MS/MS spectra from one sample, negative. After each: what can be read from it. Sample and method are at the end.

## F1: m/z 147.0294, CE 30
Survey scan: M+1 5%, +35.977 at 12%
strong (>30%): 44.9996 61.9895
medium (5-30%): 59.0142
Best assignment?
Ion formula probably C5H7O5-. Some main peaks are unassigned, so the spectrum may be mixed. Retention time: 3.3 min.

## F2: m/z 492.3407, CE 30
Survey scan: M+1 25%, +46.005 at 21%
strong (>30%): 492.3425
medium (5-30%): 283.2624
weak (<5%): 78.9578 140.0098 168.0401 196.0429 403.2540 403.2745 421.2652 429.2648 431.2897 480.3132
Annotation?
Ion formula probably C25H51NO6P-. A better scan would help confirm this. Retention time: 3.2 min.

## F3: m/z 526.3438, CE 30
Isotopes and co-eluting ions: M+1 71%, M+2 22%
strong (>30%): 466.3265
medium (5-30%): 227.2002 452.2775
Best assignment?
Mass differences fit C2H4O2 to 466.3265. Retention time: 3.2 min.

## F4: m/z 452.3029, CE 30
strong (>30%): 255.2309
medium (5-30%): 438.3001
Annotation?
Ion formula probably C22H45NO6P-. The selected precursor is its M+2 isotope peak. The spectrum may be mixed. Retention time: 3.2 min.

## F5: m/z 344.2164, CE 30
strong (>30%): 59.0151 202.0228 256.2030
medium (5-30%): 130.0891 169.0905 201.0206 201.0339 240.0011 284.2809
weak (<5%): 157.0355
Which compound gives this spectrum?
Composition C16H30N3O5-; not identified further. A better scan would help confirm this. Some main peaks are unassigned, so the spectrum may be mixed. The spectrum may be mixed. Retention time: 3.2 min.

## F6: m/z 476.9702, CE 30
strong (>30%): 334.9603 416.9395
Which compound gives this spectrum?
Reads as inorganic or metal-containing ion. A better scan would help confirm this. The spectrum may be mixed. Retention time: 3.3 min.

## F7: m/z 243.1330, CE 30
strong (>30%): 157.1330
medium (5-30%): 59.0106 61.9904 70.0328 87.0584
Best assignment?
Mass differences fit C3H2O3 to 157.1330. Formula candidates: C11H19N2O4- (score 0.11, explains 36%). Retention time: 3.2 min.

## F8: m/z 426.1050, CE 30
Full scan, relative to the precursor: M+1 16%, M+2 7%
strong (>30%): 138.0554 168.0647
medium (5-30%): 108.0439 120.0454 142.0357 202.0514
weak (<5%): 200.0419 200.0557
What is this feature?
Formula candidates: C18H20NO11- (score 0.55, explains 95%); C15H24NO11S- (score 0.37, explains 95%). The first would be C18H21NO11 as [M-H]-. If C18H20NO11-: fragments: 202.0514 C11H8NO3-, 200.0557 C8H10NO5-, 200.0419 C4H10NO8-, 168.0647 C8H10NO3-, 142.0357 C2H8NO6-, 138.0554 C7H8NO2-, 120.0454 C7H6NO-, 108.0439 C6H6NO-. Retention time: 3.2 min.

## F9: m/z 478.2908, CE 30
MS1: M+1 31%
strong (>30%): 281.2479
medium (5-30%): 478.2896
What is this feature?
C23H45NO7P-; most likely C23H46NO7P as [M-H]-. No structure assigned. Retention time: 3.2 min.
Fragment ions: 281.2479: C18H33O2-; 478.2896: C23H45NO7P- (precursor)

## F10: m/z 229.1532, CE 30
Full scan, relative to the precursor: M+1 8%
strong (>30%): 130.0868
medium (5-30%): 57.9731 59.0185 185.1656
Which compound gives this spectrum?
C11H21N2O3-; most likely C11H22N2O3 as [M-H]-. No structure assigned. A better scan would help confirm this. Retention time: 3.2 min.
Fragment ions: 130.0868: C6H12NO2-; 185.1656: C10H21N2O-
Ranked candidates for C11H22N2O3 [M-H]-: Valylleucine, CC(C)CC(NC(=O)C(N)C(C)C)C(=O)O 0.17; ValylIsoleucine, CCC(C)C(NC(=O)C(N)C(C)C)C(=O)O 0.09; other 0.74

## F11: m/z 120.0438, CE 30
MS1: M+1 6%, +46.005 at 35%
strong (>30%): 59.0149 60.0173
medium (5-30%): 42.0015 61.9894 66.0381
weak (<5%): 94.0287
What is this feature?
Ion formula probably C7H6NO-. This ion alone may not settle the call. Some main peaks are unassigned, so the spectrum may be mixed. Retention time: 3.2 min.

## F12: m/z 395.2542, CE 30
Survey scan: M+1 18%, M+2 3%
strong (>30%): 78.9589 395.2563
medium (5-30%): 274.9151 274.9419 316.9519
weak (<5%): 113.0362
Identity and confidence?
Ion formula probably C19H40O6P-. A better scan would help confirm this. Retention time: 3.2 min.
Fragment ions: 78.9589: O3P-; 113.0362: C2H10O3P-; 395.2563: C19H40O6P- (precursor)

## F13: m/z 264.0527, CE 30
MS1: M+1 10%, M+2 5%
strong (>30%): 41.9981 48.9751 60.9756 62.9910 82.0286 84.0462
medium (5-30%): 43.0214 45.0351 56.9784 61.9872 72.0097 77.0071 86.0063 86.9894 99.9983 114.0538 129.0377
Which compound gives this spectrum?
Ion formula probably C9H14NO6S-. This ion alone may not settle the call. Retention time: 3.2 min.
Fragment ions: 41.9981: CNO-; 45.0351: C2H5O-; 48.9751: HOS-; 60.9756: CHOS-; 62.9910: CH3OS-; 72.0097: C2H2NO2-; 77.0071: C2H5OS-; 82.0286: C4H4NO-; 84.0462: C4H6NO-; 86.0063: C3H4NS-; 86.9894: C3H3OS-; 129.0377: C6H9OS-

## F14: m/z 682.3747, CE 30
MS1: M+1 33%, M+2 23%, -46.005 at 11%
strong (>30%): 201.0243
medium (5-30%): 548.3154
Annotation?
Formula candidates: C35H56NO12- (score 0.14, explains 100%). Retention time: 3.2 min.

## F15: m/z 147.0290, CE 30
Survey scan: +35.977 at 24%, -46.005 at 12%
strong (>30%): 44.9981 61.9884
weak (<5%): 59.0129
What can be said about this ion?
Ion formula probably C5H7O5-. Some main peaks are unassigned, so the spectrum may be mixed. Retention time: 3.2 min.

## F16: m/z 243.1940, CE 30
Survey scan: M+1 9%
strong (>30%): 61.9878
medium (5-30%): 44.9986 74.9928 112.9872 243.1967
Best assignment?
Ion formula probably C14H27O3-. A better scan would help confirm this. Some main peaks are unassigned, so the spectrum may be mixed. Retention time: 3.3 min.

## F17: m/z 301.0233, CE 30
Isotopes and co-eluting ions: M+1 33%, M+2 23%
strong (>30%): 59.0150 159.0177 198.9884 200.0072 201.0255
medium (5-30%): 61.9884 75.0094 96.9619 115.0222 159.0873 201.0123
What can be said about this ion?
Fragments with one fitting formula: 75.0094 C2H3O3-, 59.0150 C2H3O2-. Retention time: 3.2 min.

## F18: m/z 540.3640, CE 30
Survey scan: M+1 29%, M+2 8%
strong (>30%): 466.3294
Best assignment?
Tentatively the lipid LPC O-16:0 (C24H52NO6P, [M+CH3COO]-). Retention time: 3.2 min.
Fragment ions: 466.3294: C23H49NO6P-

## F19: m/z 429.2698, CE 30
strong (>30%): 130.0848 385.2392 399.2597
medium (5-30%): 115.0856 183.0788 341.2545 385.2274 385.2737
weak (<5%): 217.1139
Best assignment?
Mass differences fit CH2O to 399.2597. Fragments with one fitting formula: 115.0856 C5H11N2O-. Retention time: 3.2 min.

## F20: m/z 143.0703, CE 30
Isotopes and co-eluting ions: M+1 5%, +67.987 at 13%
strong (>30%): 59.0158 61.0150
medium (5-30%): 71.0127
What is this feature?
Ion formula probably C7H11O3-. Some main peaks are unassigned, so the spectrum may be mixed. Retention time: 3.2 min.

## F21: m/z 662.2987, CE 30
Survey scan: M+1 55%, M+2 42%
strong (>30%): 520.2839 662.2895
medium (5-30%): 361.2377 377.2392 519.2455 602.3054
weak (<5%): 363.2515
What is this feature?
Formula candidates: C30H48NO15- (score 0.40, explains 100%); C37H44NO10- (score 0.12, explains 100%). Retention time: 3.3 min.

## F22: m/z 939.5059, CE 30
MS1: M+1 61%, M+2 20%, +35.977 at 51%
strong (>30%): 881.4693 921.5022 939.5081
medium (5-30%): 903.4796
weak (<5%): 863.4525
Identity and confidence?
Mass differences fit H2O to 921.5022, 2 H2O to 903.4796. Retention time: 3.2 min.

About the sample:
Instrument: ABI Sciex 6600 TripleTOF
Method: HILIC, negative mode
Run type: pooled QC
Sample metadata: sample source: holobiont; material: Holobiont; chromatography: HILIC; ACQUITY UPLC BEH Amide (100 x 2.1mm,1.7um)
Data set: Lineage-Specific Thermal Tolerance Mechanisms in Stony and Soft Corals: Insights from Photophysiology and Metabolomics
